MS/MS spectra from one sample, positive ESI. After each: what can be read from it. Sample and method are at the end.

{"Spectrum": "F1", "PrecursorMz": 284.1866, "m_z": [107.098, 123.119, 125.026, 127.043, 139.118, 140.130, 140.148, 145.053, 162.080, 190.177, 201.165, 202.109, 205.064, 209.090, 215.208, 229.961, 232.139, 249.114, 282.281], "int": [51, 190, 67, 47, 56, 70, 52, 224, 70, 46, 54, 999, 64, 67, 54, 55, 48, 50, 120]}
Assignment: Best ion formula, uncertain: C15H26NO4+. This scan alone may not settle the call. (p = 0.80). Observed at 180 s.
Fragment ions: m/z 145.053 C9H7NO+•; m/z 202.109 C9H16NO4+ loss of C6H10

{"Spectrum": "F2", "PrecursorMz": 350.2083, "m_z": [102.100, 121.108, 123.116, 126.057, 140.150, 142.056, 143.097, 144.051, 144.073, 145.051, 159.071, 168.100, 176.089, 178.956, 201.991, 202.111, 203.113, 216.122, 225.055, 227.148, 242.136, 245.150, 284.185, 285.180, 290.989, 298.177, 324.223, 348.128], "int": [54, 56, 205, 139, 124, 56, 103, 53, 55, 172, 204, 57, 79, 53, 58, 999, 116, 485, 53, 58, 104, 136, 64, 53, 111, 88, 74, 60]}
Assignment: Best ion formula, uncertain: C19H24N7+. Observed at 185 s.

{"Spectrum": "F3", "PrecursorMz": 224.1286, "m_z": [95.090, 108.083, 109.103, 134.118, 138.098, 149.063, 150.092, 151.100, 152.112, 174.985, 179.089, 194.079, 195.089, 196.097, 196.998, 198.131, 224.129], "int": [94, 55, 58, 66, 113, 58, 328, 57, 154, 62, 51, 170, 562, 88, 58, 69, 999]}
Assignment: Best ion formula, uncertain: C12H18NO3+. This spectrum alone may not be enough to confirm it. (p = 0.62). Observed at 220 s.
Fragment ions: m/z 150.092 C9H12NO+ loss of C3H6O2; m/z 151.100 C9H13NO+•; m/z 195.089 C10H13NO3+•; m/z 196.097 C10H14NO3+ loss of C2H4; m/z 224.129 C12H18NO3+ (precursor)

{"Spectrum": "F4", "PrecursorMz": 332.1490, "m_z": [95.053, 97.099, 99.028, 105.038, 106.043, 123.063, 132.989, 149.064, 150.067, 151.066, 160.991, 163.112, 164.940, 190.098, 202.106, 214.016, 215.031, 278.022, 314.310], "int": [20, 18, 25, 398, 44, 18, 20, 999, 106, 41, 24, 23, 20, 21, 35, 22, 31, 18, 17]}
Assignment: Best ion formula, uncertain: C18H22NO5+. Another ion of the same compound would help confirm this. Some main peaks are unassigned, so the spectrum may be mixed. Observed at 336 s.

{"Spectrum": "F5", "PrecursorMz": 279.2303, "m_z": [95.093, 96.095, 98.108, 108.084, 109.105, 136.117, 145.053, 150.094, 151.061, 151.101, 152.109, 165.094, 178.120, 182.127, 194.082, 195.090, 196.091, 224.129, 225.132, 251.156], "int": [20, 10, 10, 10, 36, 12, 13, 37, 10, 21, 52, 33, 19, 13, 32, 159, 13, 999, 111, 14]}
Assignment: Best ion formula, uncertain: C18H31O2+. Some main peaks are unassigned, so the spectrum may be mixed. Observed at 358 s.

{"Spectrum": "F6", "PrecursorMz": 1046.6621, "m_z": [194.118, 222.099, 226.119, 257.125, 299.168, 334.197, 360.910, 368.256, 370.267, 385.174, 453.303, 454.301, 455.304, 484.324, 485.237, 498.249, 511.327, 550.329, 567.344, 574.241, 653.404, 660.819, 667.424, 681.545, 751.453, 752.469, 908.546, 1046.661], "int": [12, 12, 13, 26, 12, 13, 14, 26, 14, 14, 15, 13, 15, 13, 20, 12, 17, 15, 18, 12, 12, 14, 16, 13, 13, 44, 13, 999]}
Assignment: Tentatively Hypocrin NPDG D, CCCCCCCC(=O)NC(C)(C)C(=O)NCC(=O)NC(C(=O)NC(C)(C)C(=O)NCC(=O)NCC(=O)NC(C(=O)NC(C)(C)C(=O)NCC(=O)NC(C(=O)NC(CO)CC(C)C)C(C)C)C(C)C)C(C)C or a related isomer (C49H89N11O12, [M+Na]+). Another ion of the same compound would help confirm this. (p = 0.61). Observed at 363 s.
Fragment ions: m/z 226.119 C10H16N3O3+; m/z 1046.661 C49H89N11NaO12+ (precursor)

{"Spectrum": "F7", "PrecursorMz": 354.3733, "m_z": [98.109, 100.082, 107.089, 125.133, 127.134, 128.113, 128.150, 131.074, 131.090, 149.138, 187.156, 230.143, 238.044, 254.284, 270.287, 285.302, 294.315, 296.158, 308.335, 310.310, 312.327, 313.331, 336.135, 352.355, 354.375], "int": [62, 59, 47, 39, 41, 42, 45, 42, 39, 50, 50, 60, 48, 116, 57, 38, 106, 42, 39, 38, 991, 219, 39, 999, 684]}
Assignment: Best ion formula, uncertain: C23H48NO+. This scan alone may not settle the call. Observed at 538 s.

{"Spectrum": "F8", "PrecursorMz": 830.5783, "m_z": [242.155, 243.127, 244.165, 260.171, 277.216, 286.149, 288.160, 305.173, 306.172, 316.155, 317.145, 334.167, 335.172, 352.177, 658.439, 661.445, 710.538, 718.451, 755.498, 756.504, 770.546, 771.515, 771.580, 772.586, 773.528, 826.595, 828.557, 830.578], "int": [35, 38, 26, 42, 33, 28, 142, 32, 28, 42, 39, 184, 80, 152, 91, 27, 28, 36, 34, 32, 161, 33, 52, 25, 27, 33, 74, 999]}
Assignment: Mass differences fit C3H9N to 771.515. Formula: undetermined. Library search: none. Observed at 557 s.

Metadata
Acquired on: maXis
Study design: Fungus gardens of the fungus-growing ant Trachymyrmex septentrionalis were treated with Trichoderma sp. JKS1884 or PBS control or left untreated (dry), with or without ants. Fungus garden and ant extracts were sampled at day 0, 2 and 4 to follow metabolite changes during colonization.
Run type: blank
Study: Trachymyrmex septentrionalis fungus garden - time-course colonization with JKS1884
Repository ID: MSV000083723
